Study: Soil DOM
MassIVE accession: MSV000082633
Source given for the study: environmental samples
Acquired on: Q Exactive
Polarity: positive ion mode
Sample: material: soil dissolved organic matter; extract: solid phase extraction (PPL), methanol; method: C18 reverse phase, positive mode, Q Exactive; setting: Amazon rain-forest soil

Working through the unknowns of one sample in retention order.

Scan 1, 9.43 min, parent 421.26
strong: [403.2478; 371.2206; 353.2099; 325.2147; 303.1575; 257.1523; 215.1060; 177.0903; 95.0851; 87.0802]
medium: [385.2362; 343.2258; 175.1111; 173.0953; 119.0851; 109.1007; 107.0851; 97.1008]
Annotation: Fragments with one fitting formula: 119.0851 C9H11+, 109.1007 C8H13+, 107.0851 C8H11+, 97.1008 C7H13+, 95.0851 C7H11+, 87.0802 C5H11O+. No confident formula. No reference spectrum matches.

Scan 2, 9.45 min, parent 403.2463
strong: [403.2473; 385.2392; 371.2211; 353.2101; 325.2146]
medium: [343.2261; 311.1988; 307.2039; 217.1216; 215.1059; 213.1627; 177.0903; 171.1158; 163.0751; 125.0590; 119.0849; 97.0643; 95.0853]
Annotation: Fragments with one fitting formula: 171.1158 C13H15+, 125.0590 C7H9O2+, 119.0849 C9H11+, 97.0643 C6H9O+, 95.0853 C7H11+. No confident formula. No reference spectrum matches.

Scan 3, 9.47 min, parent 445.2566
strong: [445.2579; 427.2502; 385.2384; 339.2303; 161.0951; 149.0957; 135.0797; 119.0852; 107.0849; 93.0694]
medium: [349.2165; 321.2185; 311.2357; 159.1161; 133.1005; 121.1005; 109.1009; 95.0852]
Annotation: Fragments with one fitting formula: 159.1161 C12H15+, 149.0957 C10H13O+, 135.0797 C9H11O+, 133.1005 C10H13+, 121.1005 C9H13+, 119.0852 C9H11+, 109.1009 C8H13+, 107.0849 C8H11+, 95.0852 C7H11+, 93.0694 C7H9+. No confident formula. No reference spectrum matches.

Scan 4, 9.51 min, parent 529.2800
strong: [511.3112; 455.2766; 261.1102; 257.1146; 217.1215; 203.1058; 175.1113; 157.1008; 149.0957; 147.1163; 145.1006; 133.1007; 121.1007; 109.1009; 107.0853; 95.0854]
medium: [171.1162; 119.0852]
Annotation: Fragments with one fitting formula: 171.1162 C13H15+, 157.1008 C12H13+, 149.0957 C10H13O+, 147.1163 C11H15+, 145.1006 C11H13+, 133.1007 C10H13+, 121.1007 C9H13+, 119.0852 C9H11+, 109.1009 C8H13+, 107.0853 C8H11+, 95.0854 C7H11+. No confident formula. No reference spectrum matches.

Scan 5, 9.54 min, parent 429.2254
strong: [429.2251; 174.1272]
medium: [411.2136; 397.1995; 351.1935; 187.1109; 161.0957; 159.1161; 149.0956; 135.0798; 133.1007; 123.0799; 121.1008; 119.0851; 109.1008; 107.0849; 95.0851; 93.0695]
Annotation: Fragments with one fitting formula: 174.1272 C12H16N+, 159.1161 C12H15+, 149.0956 C10H13O+, 135.0798 C9H11O+, 133.1007 C10H13+, 123.0799 C8H11O+, 121.1008 C9H13+, 119.0851 C9H11+, 109.1008 C8H13+, 107.0849 C8H11+, 95.0851 C7H11+, 93.0695 C7H9+. No confident formula. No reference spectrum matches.

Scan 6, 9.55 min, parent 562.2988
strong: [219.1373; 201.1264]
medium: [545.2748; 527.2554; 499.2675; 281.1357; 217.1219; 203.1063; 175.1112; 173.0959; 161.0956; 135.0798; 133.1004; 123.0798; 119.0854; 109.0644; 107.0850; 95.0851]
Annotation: Fragments with one fitting formula: 135.0798 C9H11O+, 133.1004 C10H13+, 123.0798 C8H11O+, 119.0854 C9H11+, 109.0644 C7H9O+, 107.0850 C8H11+, 95.0851 C7H11+. No confident formula. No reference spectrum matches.

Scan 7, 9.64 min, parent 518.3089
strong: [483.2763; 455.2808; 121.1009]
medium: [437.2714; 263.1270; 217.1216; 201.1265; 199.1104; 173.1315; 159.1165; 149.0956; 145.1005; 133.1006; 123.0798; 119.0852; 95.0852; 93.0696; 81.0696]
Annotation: Fragments with one fitting formula: 173.1315 C13H17+, 159.1165 C12H15+, 149.0956 C10H13O+, 145.1005 C11H13+, 133.1006 C10H13+, 123.0798 C8H11O+, 121.1009 C9H13+, 119.0852 C9H11+, 95.0852 C7H11+, 93.0696 C7H9+, 81.0696 C6H9+. No confident formula. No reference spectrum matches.

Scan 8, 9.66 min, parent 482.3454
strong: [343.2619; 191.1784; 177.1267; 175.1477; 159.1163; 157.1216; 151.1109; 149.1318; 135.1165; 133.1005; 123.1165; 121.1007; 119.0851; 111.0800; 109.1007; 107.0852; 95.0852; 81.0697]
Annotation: Fragments with one fitting formula: 159.1163 C12H15+, 157.1216 C9H17O2+, 151.1109 C10H15O+, 149.1318 C11H17+, 135.1165 C10H15+, 133.1005 C10H13+, 123.1165 C9H15+, 121.1007 C9H13+, 119.0851 C9H11+, 111.0800 C7H11O+, 109.1007 C8H13+, 107.0852 C8H11+, 95.0852 C7H11+, 81.0697 C6H9+. No confident formula. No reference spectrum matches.

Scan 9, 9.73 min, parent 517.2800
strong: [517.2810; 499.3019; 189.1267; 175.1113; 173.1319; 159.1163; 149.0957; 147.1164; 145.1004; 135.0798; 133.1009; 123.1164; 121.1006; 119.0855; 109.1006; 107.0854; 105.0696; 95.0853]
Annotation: Fragments with one fitting formula: 173.1319 C13H17+, 159.1163 C12H15+, 149.0957 C10H13O+, 147.1164 C11H15+, 145.1004 C11H13+, 135.0798 C9H11O+, 133.1009 C10H13+, 123.1164 C9H15+, 121.1006 C9H13+, 119.0855 C9H11+, 109.1006 C8H13+, 107.0854 C8H11+, 105.0696 C8H9+, 95.0853 C7H11+. No confident formula. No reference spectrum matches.

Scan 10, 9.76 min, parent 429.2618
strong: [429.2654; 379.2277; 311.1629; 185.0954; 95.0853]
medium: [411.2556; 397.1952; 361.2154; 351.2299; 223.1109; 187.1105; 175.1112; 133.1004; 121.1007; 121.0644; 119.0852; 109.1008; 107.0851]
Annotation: Fragments with one fitting formula: 133.1004 C10H13+, 121.1007 C9H13+, 121.0644 C8H9O+, 119.0852 C9H11+, 109.1008 C8H13+, 107.0851 C8H11+, 95.0853 C7H11+. No confident formula. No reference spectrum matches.

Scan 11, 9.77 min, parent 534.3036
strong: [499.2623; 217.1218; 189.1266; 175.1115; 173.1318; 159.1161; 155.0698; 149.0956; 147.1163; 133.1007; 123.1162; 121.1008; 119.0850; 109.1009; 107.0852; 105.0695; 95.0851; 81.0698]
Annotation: Fragments with one fitting formula: 173.1318 C13H17+, 159.1161 C12H15+, 155.0698 C8H11O3+, 149.0956 C10H13O+, 147.1163 C11H15+, 133.1007 C10H13+, 123.1162 C9H15+, 121.1008 C9H13+, 119.0850 C9H11+, 109.1009 C8H13+, 107.0852 C8H11+, 105.0695 C8H9+, 95.0851 C7H11+, 81.0698 C6H9+. No confident formula. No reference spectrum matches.

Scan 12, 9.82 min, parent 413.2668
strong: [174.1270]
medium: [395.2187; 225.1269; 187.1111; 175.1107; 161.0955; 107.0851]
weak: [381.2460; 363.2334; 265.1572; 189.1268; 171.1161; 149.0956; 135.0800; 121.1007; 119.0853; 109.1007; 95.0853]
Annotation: Fragments with one fitting formula: 174.1270 C12H16N+, 171.1161 C13H15+, 149.0956 C10H13O+, 135.0800 C9H11O+, 121.1007 C9H13+, 119.0853 C9H11+, 109.1007 C8H13+, 107.0851 C8H11+, 95.0853 C7H11+. No confident formula. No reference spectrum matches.

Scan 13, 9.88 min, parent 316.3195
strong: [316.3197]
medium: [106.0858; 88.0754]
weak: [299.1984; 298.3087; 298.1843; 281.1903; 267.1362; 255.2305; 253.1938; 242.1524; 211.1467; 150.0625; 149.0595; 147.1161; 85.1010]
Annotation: Fragments with one fitting formula: 106.0858 C4H12NO2+, 88.0754 C4H10NO+, 85.1010 C6H13+. No confident formula. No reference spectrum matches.

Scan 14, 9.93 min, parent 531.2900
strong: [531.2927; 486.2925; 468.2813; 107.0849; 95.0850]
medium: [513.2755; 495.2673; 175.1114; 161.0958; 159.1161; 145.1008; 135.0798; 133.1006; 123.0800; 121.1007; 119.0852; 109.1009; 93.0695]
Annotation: Fragments with one fitting formula: 159.1161 C12H15+, 145.1008 C11H13+, 135.0798 C9H11O+, 133.1006 C10H13+, 123.0800 C8H11O+, 121.1007 C9H13+, 119.0852 C9H11+, 109.1009 C8H13+, 107.0849 C8H11+, 95.0850 C7H11+, 93.0695 C7H9+. No confident formula. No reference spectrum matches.

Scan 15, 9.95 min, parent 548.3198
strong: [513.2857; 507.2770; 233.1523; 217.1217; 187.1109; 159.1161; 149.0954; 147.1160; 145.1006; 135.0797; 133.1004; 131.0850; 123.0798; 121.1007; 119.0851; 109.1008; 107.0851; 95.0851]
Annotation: Fragments with one fitting formula: 159.1161 C12H15+, 149.0954 C10H13O+, 147.1160 C11H15+, 145.1006 C11H13+, 135.0797 C9H11O+, 133.1004 C10H13+, 131.0850 C10H11+, 123.0798 C8H11O+, 121.1007 C9H13+, 119.0851 C9H11+, 109.1008 C8H13+, 107.0851 C8H11+, 95.0851 C7H11+. No confident formula. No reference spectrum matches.

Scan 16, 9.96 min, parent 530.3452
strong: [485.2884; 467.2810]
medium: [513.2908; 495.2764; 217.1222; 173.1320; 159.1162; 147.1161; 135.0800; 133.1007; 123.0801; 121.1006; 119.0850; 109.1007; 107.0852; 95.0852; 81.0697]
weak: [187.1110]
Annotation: Fragments with one fitting formula: 173.1320 C13H17+, 159.1162 C12H15+, 147.1161 C11H15+, 135.0800 C9H11O+, 133.1007 C10H13+, 123.0801 C8H11O+, 121.1006 C9H13+, 119.0850 C9H11+, 109.1007 C8H13+, 107.0852 C8H11+, 95.0852 C7H11+, 81.0697 C6H9+. No confident formula. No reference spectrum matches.

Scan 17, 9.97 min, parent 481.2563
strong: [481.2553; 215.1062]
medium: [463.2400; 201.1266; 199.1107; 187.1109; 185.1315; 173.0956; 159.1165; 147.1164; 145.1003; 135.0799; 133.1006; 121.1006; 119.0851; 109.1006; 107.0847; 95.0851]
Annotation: Fragments with one fitting formula: 159.1165 C12H15+, 147.1164 C11H15+, 145.1003 C11H13+, 135.0799 C9H11O+, 133.1006 C10H13+, 121.1006 C9H13+, 119.0851 C9H11+, 109.1006 C8H13+, 107.0847 C8H11+, 95.0851 C7H11+. No confident formula. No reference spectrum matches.

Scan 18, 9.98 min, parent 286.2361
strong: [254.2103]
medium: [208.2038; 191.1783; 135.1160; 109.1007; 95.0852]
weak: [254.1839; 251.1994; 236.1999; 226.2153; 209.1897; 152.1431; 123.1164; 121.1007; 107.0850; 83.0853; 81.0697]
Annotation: Fragments with one fitting formula: 109.1007 C8H13+, 95.0852 C7H11+, 81.0697 C6H9+. No confident formula. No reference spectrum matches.

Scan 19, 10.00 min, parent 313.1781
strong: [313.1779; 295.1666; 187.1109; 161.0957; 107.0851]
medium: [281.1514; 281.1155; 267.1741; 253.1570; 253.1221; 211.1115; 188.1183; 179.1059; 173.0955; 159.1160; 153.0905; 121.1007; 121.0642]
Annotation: Fragments with one fitting formula: 159.1160 C12H15+, 121.1007 C9H13+, 121.0642 C8H9O+, 107.0851 C8H11+. No confident formula. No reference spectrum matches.

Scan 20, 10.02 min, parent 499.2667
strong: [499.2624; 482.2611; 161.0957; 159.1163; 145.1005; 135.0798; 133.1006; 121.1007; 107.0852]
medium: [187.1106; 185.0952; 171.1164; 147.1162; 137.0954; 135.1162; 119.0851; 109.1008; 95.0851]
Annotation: Fragments with one fitting formula: 171.1164 C13H15+, 159.1163 C12H15+, 147.1162 C11H15+, 145.1005 C11H13+, 137.0954 C9H13O+, 135.1162 C10H15+, 135.0798 C9H11O+, 133.1006 C10H13+, 121.1007 C9H13+, 119.0851 C9H11+, 109.1008 C8H13+, 107.0852 C8H11+, 95.0851 C7H11+. No confident formula. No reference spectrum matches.

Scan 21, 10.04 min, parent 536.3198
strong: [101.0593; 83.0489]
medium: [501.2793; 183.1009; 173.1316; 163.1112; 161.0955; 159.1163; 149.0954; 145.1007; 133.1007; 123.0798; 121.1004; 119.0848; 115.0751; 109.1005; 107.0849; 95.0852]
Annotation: Fragments with one fitting formula: 173.1316 C13H17+, 163.1112 C11H15O+, 159.1163 C12H15+, 149.0954 C10H13O+, 145.1007 C11H13+, 133.1007 C10H13+, 123.0798 C8H11O+, 121.1004 C9H13+, 119.0848 C9H11+, 115.0751 C6H11O2+, 109.1005 C8H13+, 107.0849 C8H11+, 101.0593 C5H9O2+, 95.0852 C7H11+, 83.0489 C5H7O+. No confident formula. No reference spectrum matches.

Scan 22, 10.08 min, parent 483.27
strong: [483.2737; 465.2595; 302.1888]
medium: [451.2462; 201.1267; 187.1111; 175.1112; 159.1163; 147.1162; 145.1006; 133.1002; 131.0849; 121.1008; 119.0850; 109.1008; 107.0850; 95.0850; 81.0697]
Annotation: Fragments with one fitting formula: 159.1163 C12H15+, 147.1162 C11H15+, 145.1006 C11H13+, 133.1002 C10H13+, 131.0849 C10H11+, 121.1008 C9H13+, 119.0850 C9H11+, 109.1008 C8H13+, 107.0850 C8H11+, 95.0850 C7H11+, 81.0697 C6H9+. No confident formula. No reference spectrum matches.

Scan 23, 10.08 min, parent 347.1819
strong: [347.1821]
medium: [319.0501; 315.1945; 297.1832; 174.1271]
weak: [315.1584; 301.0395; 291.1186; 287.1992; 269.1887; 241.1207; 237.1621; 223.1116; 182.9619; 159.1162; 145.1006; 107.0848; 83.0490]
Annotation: Fragments with one fitting formula: 174.1271 C12H16N+, 159.1162 C12H15+, 145.1006 C11H13+, 107.0848 C8H11+, 83.0490 C5H7O+. No confident formula. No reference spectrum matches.

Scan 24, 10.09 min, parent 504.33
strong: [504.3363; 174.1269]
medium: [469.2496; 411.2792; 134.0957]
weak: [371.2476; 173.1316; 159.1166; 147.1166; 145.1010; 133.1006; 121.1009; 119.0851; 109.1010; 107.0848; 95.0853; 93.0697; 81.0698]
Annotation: Fragments with one fitting formula: 174.1269 C12H16N+, 173.1316 C13H17+, 159.1166 C12H15+, 147.1166 C11H15+, 145.1010 C11H13+, 134.0957 C9H12N+, 133.1006 C10H13+, 121.1009 C9H13+, 119.0851 C9H11+, 109.1010 C8H13+, 107.0848 C8H11+, 95.0853 C7H11+, 93.0697 C7H9+, 81.0698 C6H9+. No confident formula. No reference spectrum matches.

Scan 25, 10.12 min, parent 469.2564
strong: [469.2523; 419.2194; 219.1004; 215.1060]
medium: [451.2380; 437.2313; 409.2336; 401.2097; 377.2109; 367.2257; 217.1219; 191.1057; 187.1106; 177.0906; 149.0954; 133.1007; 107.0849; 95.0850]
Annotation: Fragments with one fitting formula: 149.0954 C10H13O+, 133.1007 C10H13+, 107.0849 C8H11+, 95.0850 C7H11+. No confident formula. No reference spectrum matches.
